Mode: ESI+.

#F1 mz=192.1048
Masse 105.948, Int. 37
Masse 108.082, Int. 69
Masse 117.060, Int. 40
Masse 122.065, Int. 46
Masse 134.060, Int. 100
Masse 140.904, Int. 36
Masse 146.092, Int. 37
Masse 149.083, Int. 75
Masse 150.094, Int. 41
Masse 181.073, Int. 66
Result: Best ion formula, uncertain: C11H14NO2+. This scan alone may not settle the call. Much of the strong signal is not assigned to this ion. Retention time: 3.3 min.

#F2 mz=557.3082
Masse 88.989, Int. 15
Masse 123.117, Int. 25 C9H15+
Masse 126.140, Int. 14
Masse 239.239, Int. 41 C16H31O+
Masse 240.236, Int. 29
Masse 257.249, Int. 18 C16H33O2+
Masse 289.152, Int. 21
Masse 293.165, Int. 28
Masse 313.273, Int. 100 C19H37O3+
Masse 314.280, Int. 30
Result: Best ion formula, uncertain: C25H49O11S+. This ion alone may not settle the call. Retention time: 6.8 min.

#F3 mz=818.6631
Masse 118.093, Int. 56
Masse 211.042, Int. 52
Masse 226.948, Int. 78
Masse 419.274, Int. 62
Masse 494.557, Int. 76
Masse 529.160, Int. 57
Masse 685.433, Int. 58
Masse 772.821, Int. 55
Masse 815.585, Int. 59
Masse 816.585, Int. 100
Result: Best ion formula, uncertain: C46H93NO8P+. Retention time: 11.7 min.

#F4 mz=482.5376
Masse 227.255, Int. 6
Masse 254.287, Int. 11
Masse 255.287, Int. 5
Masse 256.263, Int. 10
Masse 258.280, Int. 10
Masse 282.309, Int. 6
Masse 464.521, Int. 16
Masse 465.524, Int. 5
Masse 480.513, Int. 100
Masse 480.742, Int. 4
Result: Best ion formula, uncertain: C32H68NO+. This scan alone may not settle the call. Retention time: 9.8 min.

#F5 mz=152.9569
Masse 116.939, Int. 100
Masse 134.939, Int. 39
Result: Best ion formula, uncertain: C3H6BrO2+. This scan alone may not settle the call. Retention time: 2.9 min.

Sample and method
Organisms in the study include: Acropora, Porites
Mass spectrometer: maXis
This injection: method: maXis qTOF positive mode; material: coral or algae tissue disc; transect sample: D; setting: Flint island; extract: 70% methanol
Data set: Southern Line Islands Coral Interactions metabolome
Repository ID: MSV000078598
